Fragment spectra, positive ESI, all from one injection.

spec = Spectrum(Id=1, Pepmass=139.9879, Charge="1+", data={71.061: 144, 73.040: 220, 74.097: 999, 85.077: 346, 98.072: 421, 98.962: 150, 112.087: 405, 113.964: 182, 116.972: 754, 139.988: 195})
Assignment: Likely inorganic or metal-containing ion. This scan alone may not settle the call. It comes off at 6.4 min.

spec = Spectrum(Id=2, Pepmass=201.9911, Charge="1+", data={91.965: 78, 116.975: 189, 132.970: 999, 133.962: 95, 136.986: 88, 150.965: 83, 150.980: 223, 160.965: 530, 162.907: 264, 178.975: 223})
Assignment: Likely inorganic or metal-containing ion. It comes off at 6.4 min.

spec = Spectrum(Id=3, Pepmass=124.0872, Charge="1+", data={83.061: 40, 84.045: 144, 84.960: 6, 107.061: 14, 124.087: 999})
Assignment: C6H10N3+; most likely C6H9N3 as [M+H]+. No structure assigned. It comes off at 6.4 min.

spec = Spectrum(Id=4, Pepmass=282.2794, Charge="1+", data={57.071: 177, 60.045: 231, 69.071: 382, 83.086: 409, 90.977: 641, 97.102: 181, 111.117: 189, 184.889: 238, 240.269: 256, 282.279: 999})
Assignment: Ion formula C18H36NO+; adduct and structure open. It comes off at 6.3 min.
Peaks:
282.279 = precursor
240.269 = C16H34N+ (loss of C2H2O)
111.117 = C8H15+
97.102 = C7H13+
83.086 = C6H11+
69.071 = C5H9+
60.045 = C2H6NO+
57.071 = C4H9+

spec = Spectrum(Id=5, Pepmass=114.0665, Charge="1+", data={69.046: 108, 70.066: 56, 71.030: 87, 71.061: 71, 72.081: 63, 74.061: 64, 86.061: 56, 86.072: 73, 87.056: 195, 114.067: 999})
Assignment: Ion formula probably C4H8N3O+. It comes off at 6.3 min.
Peaks:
114.067 = precursor
87.056 = C3H7N2O+ (loss of HCN)
86.072 = C3H8N3+ (loss of CO)
74.061 = C3H8NO+ (loss of CN2)
71.061 = C3H7N2+ (loss of HNCO)
69.046 = C3H5N2+ (loss of CH3NO)

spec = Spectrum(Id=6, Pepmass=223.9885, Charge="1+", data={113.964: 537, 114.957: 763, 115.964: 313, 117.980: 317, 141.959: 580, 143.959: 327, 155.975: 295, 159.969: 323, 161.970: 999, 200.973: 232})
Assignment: Likely inorganic or metal-containing ion. It comes off at 6.3 min.

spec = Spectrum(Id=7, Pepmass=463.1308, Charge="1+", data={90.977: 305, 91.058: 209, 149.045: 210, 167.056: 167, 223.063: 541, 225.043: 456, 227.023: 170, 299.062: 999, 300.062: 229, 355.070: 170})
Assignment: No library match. No confident formula. By mass alone: 149.045 C5H9O5+. It comes off at 6.4 min.

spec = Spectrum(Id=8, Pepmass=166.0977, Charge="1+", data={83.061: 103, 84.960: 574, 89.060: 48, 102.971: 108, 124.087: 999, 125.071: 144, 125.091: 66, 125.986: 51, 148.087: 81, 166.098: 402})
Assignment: C8H12N3O+; most likely C8H11N3O as [M+H]+. No structure assigned. It comes off at 6.4 min.
Peaks:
166.098 = precursor
148.087 = C8H10N3+ (loss of H2O)
125.071 = C6H9N2O+ (loss of C2H3N)
124.087 = C6H10N3+ (loss of C2H2O)
83.061 = C4H7N2+ (loss of C4H5NO)
Ranked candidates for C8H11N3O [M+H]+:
N-(2,4-diaminophenyl)acetamide, CC(=O)Nc1ccc(N)cc1N 8%
CC(=O)Nc1cnc(C)nc1C (in silico) 5%
N-(2,5-dimethylpyrimidin-4-yl)acetamide, CC(=O)Nc1nc(C)ncc1C (in silico) 3%
none of these 84%

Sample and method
MS platform: Q Exactive
Study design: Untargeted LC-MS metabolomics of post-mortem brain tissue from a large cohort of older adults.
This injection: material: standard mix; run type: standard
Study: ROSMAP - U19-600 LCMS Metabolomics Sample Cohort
